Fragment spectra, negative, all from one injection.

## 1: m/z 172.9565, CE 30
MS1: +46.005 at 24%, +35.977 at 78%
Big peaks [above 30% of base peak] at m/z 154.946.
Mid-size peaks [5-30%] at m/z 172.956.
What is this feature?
Likely inorganic or metal-containing ion. This scan alone may not settle the call. Elutes at 7.5 min.

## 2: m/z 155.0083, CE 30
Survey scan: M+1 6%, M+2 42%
Big peaks [above 30% of base peak] at m/z 111.018 [C4H3N2O2- (CO2 lost)].
Identity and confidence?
[M-H]- of C5H4N2O4; best candidate, uncertain: Orotic acid, O=C(O)c1cc(O)nc(O)n1. This scan alone may not settle the call. Elutes at 7.5 min.
Structure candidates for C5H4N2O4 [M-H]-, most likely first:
- Orotic acid, O=C(O)c1cc(O)nc(O)n1 52%
- none of these 48%

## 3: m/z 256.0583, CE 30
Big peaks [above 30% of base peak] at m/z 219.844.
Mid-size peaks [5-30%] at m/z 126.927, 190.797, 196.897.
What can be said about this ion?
The ion is C8H15ClNO6-. This scan alone may not settle the call. Some main peaks are unassigned, so the spectrum may be mixed. Elutes at 7.5 min.

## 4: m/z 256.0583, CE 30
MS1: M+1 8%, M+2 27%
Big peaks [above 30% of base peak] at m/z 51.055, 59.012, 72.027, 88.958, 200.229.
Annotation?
The ion is C8H15ClNO6-. This scan alone may not settle the call. Some main peaks are unassigned, so the spectrum may be mixed. Elutes at 7.6 min.

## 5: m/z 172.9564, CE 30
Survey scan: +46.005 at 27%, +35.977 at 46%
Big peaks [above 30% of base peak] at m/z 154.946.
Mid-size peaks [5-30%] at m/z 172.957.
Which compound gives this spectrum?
Likely inorganic or metal-containing ion. This scan alone may not settle the call. Elutes at 7.6 min.

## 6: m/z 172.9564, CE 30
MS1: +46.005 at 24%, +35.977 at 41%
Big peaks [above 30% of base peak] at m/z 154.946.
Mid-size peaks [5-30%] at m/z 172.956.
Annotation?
Likely inorganic or metal-containing ion. This scan alone may not settle the call. Elutes at 7.6 min.

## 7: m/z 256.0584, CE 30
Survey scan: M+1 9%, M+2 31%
Big peaks [above 30% of base peak] at m/z 59.012 [C2H3O2-], 100.039 [C4H6NO2-], 101.023 [C4H5O3-], 119.034 [C4H7O4-], 256.058 [C8H15ClNO6- precursor].
Mid-size peaks [5-30%] at m/z 54.038.
Identity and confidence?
[M+Cl]- of C8H15NO6; a weak lead is N-acetylglucosamine, CC(=O)NC1C(O)OC(CO)C(O)C1O or something close to it. Elutes at 7.6 min.
Structure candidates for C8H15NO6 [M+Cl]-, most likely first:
- N-acetylglucosamine, CC(=O)NC1C(O)OC(CO)C(O)C1O 18%
- N-Acetyl-D-Mannosamine, CC(=O)NC(C=O)C(O)C(O)C(O)CO 18%
- none of these 64%

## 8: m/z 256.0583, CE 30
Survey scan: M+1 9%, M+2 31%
Big peaks [above 30% of base peak] at m/z 59.012 [C2H3O2-], 89.023 [C3H5O3-], 100.039 [C4H6NO2-], 101.022 [C4H5O3-], 119.034 [C4H7O4-], 146.155, 200.232, 256.058 [C8H15ClNO6- precursor].
Annotation?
The ion is C8H15ClNO6-. Likely class: Organooxygen compounds. Elutes at 7.7 min.

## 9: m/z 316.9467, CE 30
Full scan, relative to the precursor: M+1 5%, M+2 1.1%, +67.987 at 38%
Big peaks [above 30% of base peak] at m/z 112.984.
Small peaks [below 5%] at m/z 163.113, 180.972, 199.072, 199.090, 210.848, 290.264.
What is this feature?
Probably not a sample metabolite as such: salt cluster ion, C5H5O10Na4-. Elutes at 7.7 min.

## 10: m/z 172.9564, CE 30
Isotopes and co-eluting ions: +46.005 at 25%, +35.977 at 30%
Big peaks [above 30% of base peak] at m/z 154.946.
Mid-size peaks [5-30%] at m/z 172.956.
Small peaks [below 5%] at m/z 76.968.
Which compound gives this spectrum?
Likely inorganic or metal-containing ion. This scan alone may not settle the call. Elutes at 7.7 min.

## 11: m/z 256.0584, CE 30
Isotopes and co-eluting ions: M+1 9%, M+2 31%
Big peaks [above 30% of base peak] at m/z 59.012, 100.039 [C4H6NO2-], 101.023 [C4H5O3-], 119.034 [C4H7O4-], 197.138, 200.234, 256.057 [C8H15ClNO6- precursor].
Annotation?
[M+Cl]- of C8H15NO6; a weak lead is N-acetylglucosamine, CC(=O)NC1C(O)OC(CO)C(O)C1O or something close to it. Elutes at 7.7 min.
Structure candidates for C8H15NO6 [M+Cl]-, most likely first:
- N-acetylglucosamine, CC(=O)NC1C(O)OC(CO)C(O)C1O 18%
- N-Acetyl-D-Mannosamine, CC(=O)NC(C=O)C(O)C(O)C(O)CO 18%
- none of these 64%

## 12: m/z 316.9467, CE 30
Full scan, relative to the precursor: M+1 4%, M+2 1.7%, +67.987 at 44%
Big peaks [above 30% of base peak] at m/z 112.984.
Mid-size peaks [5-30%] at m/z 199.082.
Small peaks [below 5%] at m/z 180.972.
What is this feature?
Probably not a sample metabolite as such: salt cluster ion, C5HO6F6Na2-. Elutes at 7.8 min.

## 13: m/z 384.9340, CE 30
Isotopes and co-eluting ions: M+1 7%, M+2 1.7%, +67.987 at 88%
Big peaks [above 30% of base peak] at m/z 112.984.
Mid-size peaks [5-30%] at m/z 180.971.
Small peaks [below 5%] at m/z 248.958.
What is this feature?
Probably not a sample metabolite as such: salt cluster ion, C6O6F9Na2-. Elutes at 7.8 min.

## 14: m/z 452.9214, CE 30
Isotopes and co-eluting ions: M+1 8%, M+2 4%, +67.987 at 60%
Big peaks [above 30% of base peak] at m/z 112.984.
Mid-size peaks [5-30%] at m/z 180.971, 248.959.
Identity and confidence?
Likely inorganic or metal-containing ion. Elutes at 7.8 min.

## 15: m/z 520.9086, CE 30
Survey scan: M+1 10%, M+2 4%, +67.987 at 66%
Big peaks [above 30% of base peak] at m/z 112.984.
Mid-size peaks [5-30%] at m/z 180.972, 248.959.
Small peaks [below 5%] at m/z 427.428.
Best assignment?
Likely inorganic or metal-containing ion. Elutes at 7.8 min.

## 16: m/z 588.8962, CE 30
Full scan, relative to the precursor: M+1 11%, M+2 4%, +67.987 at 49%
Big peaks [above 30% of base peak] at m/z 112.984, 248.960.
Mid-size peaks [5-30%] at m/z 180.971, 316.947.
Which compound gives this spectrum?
Likely inorganic or metal-containing ion. Elutes at 7.8 min.

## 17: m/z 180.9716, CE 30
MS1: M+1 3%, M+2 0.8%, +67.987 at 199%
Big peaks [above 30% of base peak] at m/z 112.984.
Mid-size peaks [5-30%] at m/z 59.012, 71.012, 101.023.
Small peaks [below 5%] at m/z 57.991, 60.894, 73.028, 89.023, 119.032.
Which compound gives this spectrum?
Not annotated. Elutes at 7.8 min.

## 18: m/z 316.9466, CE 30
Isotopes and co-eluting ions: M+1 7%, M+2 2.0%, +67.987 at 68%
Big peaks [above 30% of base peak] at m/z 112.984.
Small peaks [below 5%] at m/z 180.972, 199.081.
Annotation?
Probably not a sample metabolite as such: salt cluster ion, C5HO6F6Na2-. Elutes at 7.8 min.

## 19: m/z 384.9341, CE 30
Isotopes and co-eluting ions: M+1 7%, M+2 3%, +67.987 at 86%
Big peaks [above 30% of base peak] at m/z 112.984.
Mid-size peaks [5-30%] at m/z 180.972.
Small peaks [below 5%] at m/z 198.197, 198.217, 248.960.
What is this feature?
Probably not a sample metabolite as such: salt cluster ion, C6O6F9Na2-. Elutes at 7.8 min.

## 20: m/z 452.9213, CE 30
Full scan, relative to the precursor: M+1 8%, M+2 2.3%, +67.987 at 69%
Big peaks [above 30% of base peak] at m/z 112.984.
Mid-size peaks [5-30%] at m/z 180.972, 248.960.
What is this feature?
Likely inorganic or metal-containing ion. Elutes at 7.8 min.

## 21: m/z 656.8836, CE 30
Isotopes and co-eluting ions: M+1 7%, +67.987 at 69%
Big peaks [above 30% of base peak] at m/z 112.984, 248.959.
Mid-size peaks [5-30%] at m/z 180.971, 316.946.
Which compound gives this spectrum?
Likely inorganic or metal-containing ion. Elutes at 7.8 min.

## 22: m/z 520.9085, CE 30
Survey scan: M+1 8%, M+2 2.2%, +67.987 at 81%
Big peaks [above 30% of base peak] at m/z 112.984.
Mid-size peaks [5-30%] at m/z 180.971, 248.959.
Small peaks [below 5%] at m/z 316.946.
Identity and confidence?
Likely inorganic or metal-containing ion. Elutes at 7.8 min.

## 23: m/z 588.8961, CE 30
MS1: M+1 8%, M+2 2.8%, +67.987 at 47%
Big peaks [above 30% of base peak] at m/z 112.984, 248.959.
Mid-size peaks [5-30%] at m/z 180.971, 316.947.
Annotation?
Likely inorganic or metal-containing ion. Elutes at 7.9 min.

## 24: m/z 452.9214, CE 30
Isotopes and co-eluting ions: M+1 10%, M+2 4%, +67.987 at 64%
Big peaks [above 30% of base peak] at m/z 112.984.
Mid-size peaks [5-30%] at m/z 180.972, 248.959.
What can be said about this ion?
Likely inorganic or metal-containing ion. Elutes at 7.9 min.

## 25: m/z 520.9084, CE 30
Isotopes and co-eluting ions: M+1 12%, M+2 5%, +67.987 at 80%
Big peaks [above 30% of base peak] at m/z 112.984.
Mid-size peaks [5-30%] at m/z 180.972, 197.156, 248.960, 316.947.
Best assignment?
Likely inorganic or metal-containing ion. Elutes at 7.9 min.

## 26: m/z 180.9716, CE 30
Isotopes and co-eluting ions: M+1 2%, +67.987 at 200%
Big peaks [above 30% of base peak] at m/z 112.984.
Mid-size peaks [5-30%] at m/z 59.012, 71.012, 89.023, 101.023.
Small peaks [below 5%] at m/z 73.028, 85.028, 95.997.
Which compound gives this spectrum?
No confident match or formula. Elutes at 7.9 min.

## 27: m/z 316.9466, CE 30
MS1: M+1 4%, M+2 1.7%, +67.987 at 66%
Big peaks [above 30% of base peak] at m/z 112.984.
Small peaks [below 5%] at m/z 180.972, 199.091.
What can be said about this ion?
Probably not a sample metabolite as such: salt cluster ion, C5H5O10Na4-. Elutes at 7.9 min.

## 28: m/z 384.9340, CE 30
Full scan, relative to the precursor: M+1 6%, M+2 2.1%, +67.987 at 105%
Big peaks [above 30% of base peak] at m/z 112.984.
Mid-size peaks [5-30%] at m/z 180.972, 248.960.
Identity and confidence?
Probably not a sample metabolite as such: salt cluster ion, C6O6F9Na2-. Elutes at 7.9 min.

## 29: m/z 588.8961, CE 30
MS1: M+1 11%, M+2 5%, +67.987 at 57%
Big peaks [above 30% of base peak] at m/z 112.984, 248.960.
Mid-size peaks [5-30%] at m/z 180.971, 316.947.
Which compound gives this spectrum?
Likely inorganic or metal-containing ion. Elutes at 8.0 min.

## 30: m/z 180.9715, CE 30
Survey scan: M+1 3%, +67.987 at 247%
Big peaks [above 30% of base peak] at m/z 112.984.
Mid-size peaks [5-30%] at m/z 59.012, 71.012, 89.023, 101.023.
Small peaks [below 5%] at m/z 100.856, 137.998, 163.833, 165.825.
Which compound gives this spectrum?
Not annotated. Elutes at 8.0 min.

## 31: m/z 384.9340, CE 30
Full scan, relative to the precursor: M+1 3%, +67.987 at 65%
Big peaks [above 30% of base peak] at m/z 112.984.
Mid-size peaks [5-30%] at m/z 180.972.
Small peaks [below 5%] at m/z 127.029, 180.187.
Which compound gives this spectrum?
Likely inorganic or metal-containing ion. Elutes at 8.0 min.

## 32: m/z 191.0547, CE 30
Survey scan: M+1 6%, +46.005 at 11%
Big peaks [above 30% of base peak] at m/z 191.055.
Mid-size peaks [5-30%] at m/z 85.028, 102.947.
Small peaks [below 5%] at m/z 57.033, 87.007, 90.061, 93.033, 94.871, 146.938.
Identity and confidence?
The ion is C7H11O6-. Elutes at 8.0 min.

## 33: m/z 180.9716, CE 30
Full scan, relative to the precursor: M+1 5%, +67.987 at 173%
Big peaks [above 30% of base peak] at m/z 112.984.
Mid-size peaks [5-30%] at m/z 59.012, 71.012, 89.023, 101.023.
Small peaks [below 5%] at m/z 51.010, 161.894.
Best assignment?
No annotation. Elutes at 8.0 min.

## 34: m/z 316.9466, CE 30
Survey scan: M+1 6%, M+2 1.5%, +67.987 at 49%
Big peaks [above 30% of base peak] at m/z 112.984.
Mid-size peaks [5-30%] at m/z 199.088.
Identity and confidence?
Likely inorganic or metal-containing ion. Elutes at 8.0 min.

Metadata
Organism or sample type: Homo sapiens
Mass spectrometer: Thermo Q Exactive Plus Orbitrap
Sample metadata: time: time point 18; material: jejunum lumen supernatant; method: HILIC, negative mode; factor: Time point 18
Study: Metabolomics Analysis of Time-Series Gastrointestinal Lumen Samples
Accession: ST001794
